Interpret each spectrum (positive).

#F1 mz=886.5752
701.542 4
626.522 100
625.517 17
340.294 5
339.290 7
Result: Tentative composition C45H86NNaO12P+. This ion alone may not settle the call. Retention 322 s.

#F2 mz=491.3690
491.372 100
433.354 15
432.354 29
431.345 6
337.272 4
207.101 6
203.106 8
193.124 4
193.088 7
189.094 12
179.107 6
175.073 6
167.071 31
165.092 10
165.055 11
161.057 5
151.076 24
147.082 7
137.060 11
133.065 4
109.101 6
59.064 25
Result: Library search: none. No confident formula. Small ions: 109.101 C8H13+. Retention 323 s.

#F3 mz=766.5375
766.538 100 C43H77NO8P+ precursor
749.565 2
749.537 3 C43H76NO7P+•
749.507 2
748.577 1
748.523 2
731.543 2
625.519 22
623.506 14
605.475 2
577.510 13
577.444 2
576.511 2 C33H71NO4P+ loss of C10H6O4
575.500 3
521.350 6
493.277 3
439.341 3 C26H47O5+
403.285 4 C25H39O4+
361.280 1
341.303 3
293.212 3 C18H29O3+
184.074 7 C5H15NO4P+
Result: Tentative composition C43H77NO8P+. Retention 324 s.

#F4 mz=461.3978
461.393 59
443.354 11
429.374 7 C29H49O2+ loss of CH4O
429.354 15
419.353 100 C27H47O3+ loss of C3H6
401.340 7
391.360 4
359.338 3
331.261 13
205.123 4
177.093 10
175.146 5
167.079 19
155.075 20
153.056 7
137.062 8
125.060 4 C7H9O2+
123.115 4
81.069 6 C6H9+
Result: Tentative composition C30H53O3+. Retention 326 s.

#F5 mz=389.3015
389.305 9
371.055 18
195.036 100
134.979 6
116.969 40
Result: Tentative composition C25H41O3+. May be an in-source fragment. Some main peaks are unassigned, so the spectrum may be mixed. Retention 328 s.

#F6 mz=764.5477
764.548 100 C40H79NO10P+ precursor
747.524 10
729.533 4
713.532 5
631.490 9 C39H68O4P+ loss of CH11NO6
623.503 8 C34H72O7P+ loss of C6H7NO3
579.534 18 C37H71O4+ loss of C3H8NO6P
575.503 75 C37H67O4+ loss of C3H12NO6P
465.283 6
437.323 4
435.310 4
293.213 4 C18H29O3+
184.072 5
Result: Ion C40H79NO10P+, likely [M+NH4]+ of C40H75O10P; structure open. Class: Glycerophospholipids. Retention 329 s.

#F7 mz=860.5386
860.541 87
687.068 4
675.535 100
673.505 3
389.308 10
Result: Tentatively the lipid PI 36:4 (C45H79O13P, [M+H]+). The selected precursor is its M+1 isotope peak. Retention 329 s.

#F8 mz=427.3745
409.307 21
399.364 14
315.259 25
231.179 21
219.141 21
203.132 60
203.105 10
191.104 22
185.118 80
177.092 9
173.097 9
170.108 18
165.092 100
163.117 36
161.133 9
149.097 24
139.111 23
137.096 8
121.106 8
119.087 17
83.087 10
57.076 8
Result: Tentative composition C26H51O4+. A better scan would help confirm this. Retention 330 s.

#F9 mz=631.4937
631.494 54 C39H67O6+ precursor
613.482 100 C39H65O5+ loss of H2O
351.255 7 C21H35O4+
337.273 11 C21H37O3+
277.217 10 C18H29O2+
179.143 8 C12H19O+
Result: Tentative composition C39H67O6+. Retention 330 s.

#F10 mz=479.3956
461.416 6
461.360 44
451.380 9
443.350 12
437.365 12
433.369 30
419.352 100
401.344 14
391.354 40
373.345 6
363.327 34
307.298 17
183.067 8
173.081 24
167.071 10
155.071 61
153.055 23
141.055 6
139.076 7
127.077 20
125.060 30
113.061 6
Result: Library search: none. Ranked ion formulas (unconfirmed): C27H51N4O3+ (95% of fragment height). Small ions: 153.055 C8H9O3+, 125.060 C7H9O2+, 113.061 C6H9O2+. Retention 338 s.

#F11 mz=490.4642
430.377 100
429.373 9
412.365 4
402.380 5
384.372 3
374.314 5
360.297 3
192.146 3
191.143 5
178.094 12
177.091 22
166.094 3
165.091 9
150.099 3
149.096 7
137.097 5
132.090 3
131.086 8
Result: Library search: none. No confident formula. Small ions: 137.097 C9H13O+, 131.086 C10H11+. Retention 338 s.

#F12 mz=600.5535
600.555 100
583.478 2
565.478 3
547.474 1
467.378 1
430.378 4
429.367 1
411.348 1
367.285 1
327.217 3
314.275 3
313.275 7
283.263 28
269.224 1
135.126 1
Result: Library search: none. Ranked ion formulas (unconfirmed): C36H74NO5+ (37% of fragment height). Retention 338 s.

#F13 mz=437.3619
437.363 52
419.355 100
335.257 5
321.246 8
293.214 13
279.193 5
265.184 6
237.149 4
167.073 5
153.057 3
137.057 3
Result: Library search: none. Ranked ion formulas (unconfirmed): C27H49O4+ (35% of fragment height). Top candidate: [M+H]+ of C27H48O4. Assuming C27H49O4+: fragment formulas: 419.355 C27H47O3+, 237.149 C14H21O3+. Precursor loses H2O to 419.355. Retention 340 s.

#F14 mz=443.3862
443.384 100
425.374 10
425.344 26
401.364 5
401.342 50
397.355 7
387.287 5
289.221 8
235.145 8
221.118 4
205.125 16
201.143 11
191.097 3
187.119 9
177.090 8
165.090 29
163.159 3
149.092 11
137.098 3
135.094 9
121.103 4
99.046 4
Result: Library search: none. No confident formula. Precursor loses C3H6 to 401.342. Small ions: 149.092 C5H13N2O3+. Retention 340 s.

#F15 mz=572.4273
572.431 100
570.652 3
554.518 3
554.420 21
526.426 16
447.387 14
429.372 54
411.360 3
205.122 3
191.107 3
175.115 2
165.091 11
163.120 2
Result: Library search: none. Ranked ion formulas (unconfirmed): C35H58NO5+ (77% of fragment height); C33H59NNaO5+ (79% of fragment height). Assuming C35H58NO5+: peaks explained: 554.420 C35H56NO4+, 526.426 C34H56NO3+, 429.372 C29H49O2+, 205.122 C13H17O2+, 191.107 C12H15O2+, 165.091 C10H13O2+. Precursor loses H2O to 554.420, CH2O2 to 526.426. Retention 341 s.

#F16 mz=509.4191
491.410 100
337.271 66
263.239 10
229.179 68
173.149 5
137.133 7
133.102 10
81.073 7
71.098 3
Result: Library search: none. No confident formula. Precursor loses H2O to 491.410. Small ions: 137.133 C10H17+, 133.102 C10H13+. Retention 343 s.

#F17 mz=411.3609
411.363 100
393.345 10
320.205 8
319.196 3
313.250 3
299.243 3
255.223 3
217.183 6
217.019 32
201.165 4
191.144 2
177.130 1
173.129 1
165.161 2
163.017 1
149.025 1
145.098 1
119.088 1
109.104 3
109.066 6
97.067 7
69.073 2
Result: Tentative composition C29H47O+. This ion alone may not settle the call. Retention 353 s.

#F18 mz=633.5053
633.506 78 C39H69O6+ precursor
615.498 100 C39H67O5+ loss of H2O
351.255 16 C21H35O4+
339.292 19 C21H39O3+
277.219 10
179.144 4 C12H19O+
Result: Tentative composition C39H69O6+. Retention 356 s.

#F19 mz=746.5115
605.540 8
605.500 41
603.523 36
602.535 24 C42H68NO+ loss of CH5O6P
600.508 65
484.283 5 C25H43NO6P+
388.272 4
387.287 5
386.246 52 C20H37NO4P+
385.274 38
383.303 5
362.243 15
361.276 73 C23H37O3+
359.266 11
339.305 7 C25H39+
339.289 6 C21H39O3+
310.304 4
306.279 4 C20H36NO+
186.078 14
185.077 27
184.073 100 C5H15NO4P+
Result: Tentative composition C43H73NO7P+. Class: Glycerophospholipids. Retention 359 s.

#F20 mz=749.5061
749.513 100 C41H75NaO8P+ precursor
731.534 4
623.531 1
623.500 13
616.491 1
608.518 1
601.515 1
577.537 1 C39H70NaO+ loss of C2H5O7P
439.344 1 C26H47O5+
438.342 1
386.279 1
361.268 1
293.207 1
275.208 1
184.073 3 C9H12O4+•
151.113 1 C10H15O+
148.997 3 C2H7NaO4P+
Result: Tentative composition C41H75NaO8P+. This ion alone may not settle the call. Retention 359 s.

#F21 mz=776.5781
776.581 100 C42H83NO9P+ precursor
774.120 1
759.545 1
758.527 1
718.543 1 C39H77NO8P+ loss of C3H6O
635.509 5
623.504 11
604.540 3
603.532 1
591.535 4 C38H71O4+ loss of C4H12NO5P
577.529 3
512.379 1
478.331 1
385.277 1
355.069 1
337.275 4 C21H37O3+
330.280 1
263.238 1
184.073 18 C5H15NO4P+
133.098 1
Result: Tentative composition C42H83NO9P+. Class: Glycerophospholipids. Retention 359 s.

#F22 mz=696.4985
696.498 100 C39H71NO7P+ precursor
645.535 3
555.494 2
555.474 13
484.295 1
467.378 1
361.274 44 C23H37O3+
336.229 16 C16H35NO4P+
238.260 6
203.181 2 C15H23+
157.105 2
Result: Tentatively the lipid PE O-34:5 (C39H70NO7P, [M+H]+). Retention 361 s.

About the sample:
Organism: Rattus norvegicus
Sample: material: mammary gland fat pad; method: QTOF positive mode
Title: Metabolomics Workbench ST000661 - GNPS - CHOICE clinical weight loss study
